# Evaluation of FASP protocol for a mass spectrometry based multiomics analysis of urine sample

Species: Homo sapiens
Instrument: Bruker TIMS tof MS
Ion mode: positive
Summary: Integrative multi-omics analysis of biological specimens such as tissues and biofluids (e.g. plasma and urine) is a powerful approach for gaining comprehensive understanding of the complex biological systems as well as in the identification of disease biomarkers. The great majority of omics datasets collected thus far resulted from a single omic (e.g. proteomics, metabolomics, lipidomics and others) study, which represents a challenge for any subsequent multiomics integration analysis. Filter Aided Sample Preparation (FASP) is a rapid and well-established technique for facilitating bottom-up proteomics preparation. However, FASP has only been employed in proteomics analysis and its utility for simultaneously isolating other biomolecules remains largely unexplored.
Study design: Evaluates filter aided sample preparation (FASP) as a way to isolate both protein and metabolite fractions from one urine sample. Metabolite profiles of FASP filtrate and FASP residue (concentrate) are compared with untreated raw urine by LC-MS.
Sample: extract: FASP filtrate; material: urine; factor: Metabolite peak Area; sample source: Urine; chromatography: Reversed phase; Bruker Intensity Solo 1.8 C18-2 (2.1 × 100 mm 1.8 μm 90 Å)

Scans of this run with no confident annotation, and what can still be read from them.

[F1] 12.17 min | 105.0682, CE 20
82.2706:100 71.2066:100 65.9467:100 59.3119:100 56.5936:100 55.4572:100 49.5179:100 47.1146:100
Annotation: Best ion formula, uncertain: C8H9+. This scan alone may not settle the call. Much of the strong signal is not assigned to this ion.

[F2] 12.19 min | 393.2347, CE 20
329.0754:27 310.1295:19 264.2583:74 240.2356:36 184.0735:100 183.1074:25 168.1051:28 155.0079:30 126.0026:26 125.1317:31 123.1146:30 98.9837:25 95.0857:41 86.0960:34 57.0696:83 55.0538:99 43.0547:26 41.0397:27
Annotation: By mass alone: 125.1317 C9H17+, 95.0857 C7H11+, 86.0960 C5H12N+, 57.0696 C4H9+, 55.0538 C4H7+, 43.0547 C3H7+, 41.0397 C3H5+. No formula scored well. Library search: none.

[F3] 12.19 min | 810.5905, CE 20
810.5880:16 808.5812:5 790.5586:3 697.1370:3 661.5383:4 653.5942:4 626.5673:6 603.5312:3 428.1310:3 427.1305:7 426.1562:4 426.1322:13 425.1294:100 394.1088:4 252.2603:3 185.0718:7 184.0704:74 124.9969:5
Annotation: Best ion formula, uncertain: C46H85NO8P+. This scan alone may not settle the call. The spectrum may be mixed.

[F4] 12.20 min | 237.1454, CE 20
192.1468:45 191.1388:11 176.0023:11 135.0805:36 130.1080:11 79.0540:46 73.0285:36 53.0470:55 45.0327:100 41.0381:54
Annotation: Ion C14H21O3+, likely [M+H]+ of C14H20O3; structure open. This scan alone may not settle the call.
Fragment ions: 41.0381 C3H5+ (loss of C11H16O3); 45.0327 C2H5O+ (loss of C12H16O2); 73.0285 C3H5O2+ (loss of C11H16O); 79.0540 C6H7+ (loss of C8H14O3); 135.0805 C9H11O+ (loss of C5H10O2)

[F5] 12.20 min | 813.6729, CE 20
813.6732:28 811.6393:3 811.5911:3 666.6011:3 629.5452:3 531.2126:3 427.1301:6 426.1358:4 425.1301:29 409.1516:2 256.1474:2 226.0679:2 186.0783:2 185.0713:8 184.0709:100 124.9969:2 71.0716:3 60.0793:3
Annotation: Ion C47H94N2O6P+, likely [M+H]+ of C47H93N2O6P; structure open. Likely class: Sphingolipids.
Fragment ions: 184.0709 C5H15NO4P+; 813.6732 C47H94N2O6P+ (precursor)

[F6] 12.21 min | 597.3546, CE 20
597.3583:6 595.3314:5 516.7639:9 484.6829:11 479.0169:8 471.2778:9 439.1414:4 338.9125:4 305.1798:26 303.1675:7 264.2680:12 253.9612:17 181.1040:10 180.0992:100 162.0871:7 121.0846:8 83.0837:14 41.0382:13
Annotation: Tentatively Stercobilinogen, CCC1C(=O)NC(Cc2[nH]c(Cc3[nH]c(CC4NC(=O)C(C)C4CC)c(C)c3CCC(=O)O)c(CCC(=O)O)c2C)C1C (C33H48N4O6, [M+H]+). This scan alone may not settle the call.
Fragment ions: 41.0382 C3H5+; 83.0837 C6H11+; 121.0846 C5H13O3+; 162.0871 C5H12N3O3+; 264.2680 C18H34N+; 305.1798 C12H25N4O5+; 471.2778 C27H39N2O5+ (loss of C6H10N2O); 597.3583 C33H49N4O6+ (precursor)
Possible structures for C33H48N4O6 [M+H]+ (probability): Stercobilinogen, CCC1C(=O)NC(Cc2[nH]c(Cc3[nH]c(CC4NC(=O)C(C)C4CC)c(C)c3CCC(=O)O)c(CCC(=O)O)c2C)C1C (0.65); none of these (0.35)

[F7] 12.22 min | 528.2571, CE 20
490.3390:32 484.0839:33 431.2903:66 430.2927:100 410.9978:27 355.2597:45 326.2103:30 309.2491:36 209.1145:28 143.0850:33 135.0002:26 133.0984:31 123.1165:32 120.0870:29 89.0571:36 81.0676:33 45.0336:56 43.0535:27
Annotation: By mass alone: 45.0336 C2H5O+, 43.0535 C3H7+. No formula scored well. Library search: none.

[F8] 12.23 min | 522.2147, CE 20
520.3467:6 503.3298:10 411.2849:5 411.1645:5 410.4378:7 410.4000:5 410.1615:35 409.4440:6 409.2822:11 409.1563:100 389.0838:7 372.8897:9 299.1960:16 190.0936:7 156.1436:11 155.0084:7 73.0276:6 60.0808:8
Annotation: Formula candidates: C27H37KN3O3S+, score 0.64. If right, neutral C27H37N3O3S, [M+K]+. Under C27H37KN3O3S+: fragments: 409.2822 C26H37N2O2+, 73.0276 C3H5O2+, 60.0808 C3H10N+. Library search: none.

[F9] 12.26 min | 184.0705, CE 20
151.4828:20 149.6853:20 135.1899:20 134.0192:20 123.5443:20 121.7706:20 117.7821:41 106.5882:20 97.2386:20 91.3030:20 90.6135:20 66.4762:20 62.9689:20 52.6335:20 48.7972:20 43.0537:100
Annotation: Ion formula C5H15NO4P+; adduct and structure open. Possibly formed in the source. Much of the strong signal is not assigned to this ion.

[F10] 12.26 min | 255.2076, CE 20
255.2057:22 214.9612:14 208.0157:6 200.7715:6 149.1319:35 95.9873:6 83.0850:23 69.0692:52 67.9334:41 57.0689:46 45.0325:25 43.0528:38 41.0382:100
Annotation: By mass alone: 83.0850 C6H11+, 69.0692 C5H9+, 57.0689 C4H9+, 45.0325 C2H5O+, 43.0528 C3H7+, 41.0382 C3H5+. Formula candidates: C19H27+, score 0.46; C14H27N2O2+, score 0.18. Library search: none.

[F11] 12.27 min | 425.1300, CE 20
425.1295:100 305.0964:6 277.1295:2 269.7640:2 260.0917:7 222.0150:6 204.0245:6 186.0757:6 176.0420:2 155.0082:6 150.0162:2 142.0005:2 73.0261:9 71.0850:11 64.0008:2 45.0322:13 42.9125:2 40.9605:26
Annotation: Best ion formula, uncertain: C22H26KO6+. This ion alone may not settle the call.

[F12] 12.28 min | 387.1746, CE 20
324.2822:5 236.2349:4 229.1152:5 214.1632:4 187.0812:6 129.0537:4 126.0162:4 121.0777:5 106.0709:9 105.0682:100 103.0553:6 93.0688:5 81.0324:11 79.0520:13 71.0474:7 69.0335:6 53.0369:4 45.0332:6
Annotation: Ion C22H27O6+, likely [M+H]+ of C22H26O6; structure open. This scan alone may not settle the call.
Fragment ions: 45.0332 C2H5O+; 53.0369 C4H5+; 69.0335 C4H5O+; 71.0474 C4H7O+; 79.0520 C6H7+; 81.0324 C5H5O+; 93.0688 C7H9+; 103.0553 C8H7+; 105.0682 C8H9+; 129.0537 C6H9O3+
Possible structures for C22H26O6 [M+H]+ (probability): Cc1ccc(C2OC3COC(c4ccc(C)cc4)OC3C(C(O)CO)O2)cc1 (0.46); Cc1ccc(C2OCC(C3OC(c4ccc(C)cc4)OC3C(O)CO)O2)cc1 (0.05); Cc1ccc(C2OCC(C(O)C(O)C3COC(c4ccc(C)cc4)O3)O2)cc1 (0.03); none of these (0.46)

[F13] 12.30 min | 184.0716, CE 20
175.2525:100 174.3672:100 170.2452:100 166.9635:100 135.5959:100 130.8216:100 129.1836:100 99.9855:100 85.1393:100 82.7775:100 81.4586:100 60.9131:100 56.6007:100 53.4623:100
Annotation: Ion formula C5H15NO4P+; adduct and structure open. Possibly formed in the source. Much of the strong signal is not assigned to this ion.

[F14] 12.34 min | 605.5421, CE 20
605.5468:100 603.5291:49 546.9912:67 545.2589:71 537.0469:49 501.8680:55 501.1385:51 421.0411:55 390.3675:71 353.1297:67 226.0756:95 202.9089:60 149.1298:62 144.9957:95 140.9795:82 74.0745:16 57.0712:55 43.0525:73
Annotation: By mass alone: 57.0712 C4H9+, 43.0525 C3H7+. No formula scored well. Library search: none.

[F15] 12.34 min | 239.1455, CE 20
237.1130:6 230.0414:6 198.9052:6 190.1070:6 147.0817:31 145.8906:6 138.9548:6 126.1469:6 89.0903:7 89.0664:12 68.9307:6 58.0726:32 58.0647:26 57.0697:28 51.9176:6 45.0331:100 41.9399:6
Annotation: Best ion formula, uncertain: C14H21O3+. What was isolated is the M+2 isotope of that ion.
